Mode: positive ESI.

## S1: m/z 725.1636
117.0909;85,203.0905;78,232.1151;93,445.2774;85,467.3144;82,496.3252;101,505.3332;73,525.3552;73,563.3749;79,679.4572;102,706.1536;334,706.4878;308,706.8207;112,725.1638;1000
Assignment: No formula scored well. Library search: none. Elutes at 723 s.

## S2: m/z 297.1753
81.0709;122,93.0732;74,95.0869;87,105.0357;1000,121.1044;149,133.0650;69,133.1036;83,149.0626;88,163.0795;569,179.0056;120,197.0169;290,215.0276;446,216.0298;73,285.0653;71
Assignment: Fragments with one fitting formula: 95.0869 C7H11+, 81.0709 C6H9+. No formula scored well. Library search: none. Elutes at 307 s.

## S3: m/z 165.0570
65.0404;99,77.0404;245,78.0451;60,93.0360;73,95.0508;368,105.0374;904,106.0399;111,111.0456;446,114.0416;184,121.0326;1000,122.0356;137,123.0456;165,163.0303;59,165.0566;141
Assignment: Losses from the precursor: C2H2O to 123.0456. Fragments with one fitting formula: 123.0456 C7H7O2+, 111.0456 C6H7O2+. Ranked ion formulas (unconfirmed): C6H13O3S+ 0.21. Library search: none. Elutes at 316 s.

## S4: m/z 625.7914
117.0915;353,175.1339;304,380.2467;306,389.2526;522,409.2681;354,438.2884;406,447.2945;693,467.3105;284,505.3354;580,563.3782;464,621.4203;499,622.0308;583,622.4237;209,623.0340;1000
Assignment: No formula scored well. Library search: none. Elutes at 646 s.

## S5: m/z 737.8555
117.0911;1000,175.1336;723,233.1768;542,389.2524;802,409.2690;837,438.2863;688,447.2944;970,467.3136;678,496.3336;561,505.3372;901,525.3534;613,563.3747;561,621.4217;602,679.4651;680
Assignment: No formula scored well. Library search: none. Elutes at 623 s.

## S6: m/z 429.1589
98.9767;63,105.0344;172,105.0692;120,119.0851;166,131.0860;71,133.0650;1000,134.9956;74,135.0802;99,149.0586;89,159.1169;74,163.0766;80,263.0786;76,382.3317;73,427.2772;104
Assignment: Fragments with one fitting formula: 159.1169 C12H15+, 131.0860 C10H11+. Ranked ion formulas (unconfirmed): C21H25N4O4S+ 0.21. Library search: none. Elutes at 347 s.

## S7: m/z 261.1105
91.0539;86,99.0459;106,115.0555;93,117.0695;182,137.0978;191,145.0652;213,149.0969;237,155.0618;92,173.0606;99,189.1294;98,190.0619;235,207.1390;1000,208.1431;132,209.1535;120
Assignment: Tentative composition C15H17O4+. This scan alone may not settle the call. Much of the strong signal is not assigned to this ion. Elutes at 211 s.

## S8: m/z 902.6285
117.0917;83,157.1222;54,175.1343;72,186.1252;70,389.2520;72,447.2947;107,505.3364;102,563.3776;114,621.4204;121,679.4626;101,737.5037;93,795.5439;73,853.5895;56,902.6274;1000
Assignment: No formula scored well. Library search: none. Elutes at 631 s.

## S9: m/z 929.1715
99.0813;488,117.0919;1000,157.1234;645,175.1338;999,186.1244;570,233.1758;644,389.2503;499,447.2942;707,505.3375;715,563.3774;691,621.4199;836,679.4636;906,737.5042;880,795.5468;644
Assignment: Fragments with one fitting formula: 157.1234 C9H17O2+, 117.0919 C6H13O2+, 99.0813 C6H11O+. No formula scored well. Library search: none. Elutes at 649 s.

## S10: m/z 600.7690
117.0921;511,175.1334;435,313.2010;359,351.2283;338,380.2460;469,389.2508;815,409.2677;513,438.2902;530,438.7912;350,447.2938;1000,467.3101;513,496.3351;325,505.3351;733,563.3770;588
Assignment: Fragments with one fitting formula: 117.0921 C6H13O2+. No formula scored well. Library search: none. Elutes at 634 s.

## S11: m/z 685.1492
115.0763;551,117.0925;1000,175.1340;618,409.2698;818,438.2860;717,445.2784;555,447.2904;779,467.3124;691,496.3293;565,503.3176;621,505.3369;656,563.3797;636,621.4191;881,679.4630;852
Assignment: Fragments with one fitting formula: 117.0925 C6H13O2+, 115.0763 C6H11O2+. No formula scored well. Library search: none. Elutes at 686 s.

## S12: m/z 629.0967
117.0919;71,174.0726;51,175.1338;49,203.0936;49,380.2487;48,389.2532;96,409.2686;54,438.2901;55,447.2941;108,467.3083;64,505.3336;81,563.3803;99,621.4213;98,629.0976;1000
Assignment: Fragments with one fitting formula: 117.0919 C6H13O2+. No formula scored well. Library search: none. Elutes at 640 s.

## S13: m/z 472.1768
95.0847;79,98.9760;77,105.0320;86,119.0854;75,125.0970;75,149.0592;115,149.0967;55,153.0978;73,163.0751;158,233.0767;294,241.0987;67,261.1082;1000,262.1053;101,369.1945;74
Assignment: Fragments with one fitting formula: 125.0970 C8H13O+, 119.0854 C9H11+. No formula scored well. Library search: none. Elutes at 354 s.

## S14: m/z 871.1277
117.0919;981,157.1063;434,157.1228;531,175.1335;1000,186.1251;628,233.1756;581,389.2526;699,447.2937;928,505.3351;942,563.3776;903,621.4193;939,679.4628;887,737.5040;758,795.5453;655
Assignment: Fragments with one fitting formula: 117.0919 C6H13O2+. No formula scored well. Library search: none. Elutes at 616 s.

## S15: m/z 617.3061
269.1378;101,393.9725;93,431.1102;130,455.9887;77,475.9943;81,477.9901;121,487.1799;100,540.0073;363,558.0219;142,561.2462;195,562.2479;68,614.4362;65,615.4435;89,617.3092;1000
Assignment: Losses from the precursor: C4H8 to 561.2462. No formula scored well. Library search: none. Elutes at 500 s.

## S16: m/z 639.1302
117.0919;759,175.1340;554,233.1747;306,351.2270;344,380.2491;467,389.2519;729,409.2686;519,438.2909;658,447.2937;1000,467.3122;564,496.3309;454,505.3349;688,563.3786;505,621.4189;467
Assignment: Fragments with one fitting formula: 117.0919 C6H13O2+. No formula scored well. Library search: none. Elutes at 662 s.

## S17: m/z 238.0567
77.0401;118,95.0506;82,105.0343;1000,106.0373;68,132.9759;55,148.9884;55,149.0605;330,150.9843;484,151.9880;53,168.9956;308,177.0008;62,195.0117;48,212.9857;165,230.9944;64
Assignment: Probably not a sample metabolite as such: iron adduct ion, FeC7H20NO2S+. Estimated probability 0.82. Elutes at 225 s.

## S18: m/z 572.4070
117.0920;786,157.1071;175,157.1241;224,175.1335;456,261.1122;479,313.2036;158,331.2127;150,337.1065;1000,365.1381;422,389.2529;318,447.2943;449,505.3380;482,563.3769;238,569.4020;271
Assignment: Fragments with one fitting formula: 117.0920 C6H13O2+. No formula scored well. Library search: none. Elutes at 492 s.

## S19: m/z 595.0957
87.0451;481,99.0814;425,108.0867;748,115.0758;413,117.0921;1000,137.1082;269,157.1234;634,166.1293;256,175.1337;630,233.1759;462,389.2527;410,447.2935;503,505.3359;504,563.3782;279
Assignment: Fragments with one fitting formula: 157.1234 C9H17O2+, 137.1082 C8H13N2+, 117.0921 C6H13O2+, 99.0814 C6H11O+, 87.0451 C4H7O2+. No formula scored well. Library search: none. Elutes at 630 s.

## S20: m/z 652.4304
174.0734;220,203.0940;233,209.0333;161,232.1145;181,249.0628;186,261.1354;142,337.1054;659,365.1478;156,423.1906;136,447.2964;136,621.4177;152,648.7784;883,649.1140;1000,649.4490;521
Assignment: No formula scored well. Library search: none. Elutes at 657 s.

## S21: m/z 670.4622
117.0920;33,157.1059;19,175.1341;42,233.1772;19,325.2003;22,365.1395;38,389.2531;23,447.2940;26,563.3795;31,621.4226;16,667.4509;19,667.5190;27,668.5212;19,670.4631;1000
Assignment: Fragments with one fitting formula: 117.0920 C6H13O2+. No formula scored well. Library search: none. Elutes at 529 s.

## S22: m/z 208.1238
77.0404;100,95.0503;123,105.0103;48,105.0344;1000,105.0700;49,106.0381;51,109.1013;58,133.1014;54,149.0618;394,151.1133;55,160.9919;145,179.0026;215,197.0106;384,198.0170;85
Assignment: Fragments with one fitting formula: 151.1133 C10H15O+, 133.1014 C10H13+. No formula scored well. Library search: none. Elutes at 201 s.

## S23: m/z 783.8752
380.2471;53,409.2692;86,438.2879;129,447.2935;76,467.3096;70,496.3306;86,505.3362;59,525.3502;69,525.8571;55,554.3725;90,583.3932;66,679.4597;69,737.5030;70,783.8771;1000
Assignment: No formula scored well. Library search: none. Elutes at 715 s.

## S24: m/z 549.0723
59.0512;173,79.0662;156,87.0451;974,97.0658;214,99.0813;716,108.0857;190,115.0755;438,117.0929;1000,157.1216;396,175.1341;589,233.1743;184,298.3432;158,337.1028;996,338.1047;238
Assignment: Fragments with one fitting formula: 99.0813 C6H11O+, 97.0658 C6H9O+, 87.0451 C4H7O2+. No formula scored well. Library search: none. Elutes at 607 s.

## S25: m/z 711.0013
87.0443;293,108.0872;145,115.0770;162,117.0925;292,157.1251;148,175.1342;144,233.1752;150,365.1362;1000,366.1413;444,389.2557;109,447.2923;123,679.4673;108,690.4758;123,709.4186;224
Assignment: Fragments with one fitting formula: 117.0925 C6H13O2+, 87.0443 C4H7O2+. No formula scored well. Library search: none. Elutes at 565 s.

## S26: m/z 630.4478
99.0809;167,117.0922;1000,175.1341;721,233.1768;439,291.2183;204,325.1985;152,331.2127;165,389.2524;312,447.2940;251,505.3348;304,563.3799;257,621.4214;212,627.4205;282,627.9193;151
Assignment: Fragments with one fitting formula: 117.0922 C6H13O2+. No formula scored well. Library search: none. Elutes at 516 s.

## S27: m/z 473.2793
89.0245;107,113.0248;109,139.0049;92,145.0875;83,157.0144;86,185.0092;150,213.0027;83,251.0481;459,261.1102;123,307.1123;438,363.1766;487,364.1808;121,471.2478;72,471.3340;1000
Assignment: Fragments with one fitting formula: 113.0248 C5H5O3+, 89.0245 C3H5O3+. No formula scored well. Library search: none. Elutes at 487 s.

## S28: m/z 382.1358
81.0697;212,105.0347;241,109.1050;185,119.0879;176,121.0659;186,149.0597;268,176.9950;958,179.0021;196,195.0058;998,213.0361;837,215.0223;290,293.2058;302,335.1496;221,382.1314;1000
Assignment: Fragments with one fitting formula: 121.0659 C8H9O+, 81.0697 C6H9+. No formula scored well. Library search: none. Elutes at 353 s.

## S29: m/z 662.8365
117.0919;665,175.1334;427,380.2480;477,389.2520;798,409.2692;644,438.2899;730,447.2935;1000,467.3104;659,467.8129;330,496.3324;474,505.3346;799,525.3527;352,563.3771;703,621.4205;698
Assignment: Fragments with one fitting formula: 117.0919 C6H13O2+. No formula scored well. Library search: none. Elutes at 682 s.

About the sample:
Sample origin: Homo sapiens
Acquired on: maXis
Preparation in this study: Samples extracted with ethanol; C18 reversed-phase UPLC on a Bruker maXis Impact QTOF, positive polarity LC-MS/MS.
Run details: method: C18 RP-UPLC maXis Impact positive mode; clinical group: healthy late preterm infant
Tags: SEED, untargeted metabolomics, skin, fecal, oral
